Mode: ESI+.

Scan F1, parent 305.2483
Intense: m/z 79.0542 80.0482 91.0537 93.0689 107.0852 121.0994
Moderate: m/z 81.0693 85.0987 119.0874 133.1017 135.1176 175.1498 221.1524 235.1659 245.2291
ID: The ion is C20H33O2+. Confidence 1.00. Observed at 6.9 min.
Peaks: 221.1524 = C14H21O2+ (C6H12 lost); 135.1176 = C10H15+; 133.1017 = C10H13+; 107.0852 = C8H11+; 93.0689 = C7H9+; 91.0537 = C7H7+; 81.0693 = C6H9+; 79.0542 = C6H7+

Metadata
Sample origin: Homo sapiens
MS platform: maXis
Study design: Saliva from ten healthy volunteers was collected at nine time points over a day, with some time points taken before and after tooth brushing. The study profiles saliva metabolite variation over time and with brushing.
Time: time point 2
Extract: methanol
Material: saliva
Treatment: after tooth brushing
Study: SEED - Saliva Metabolomics
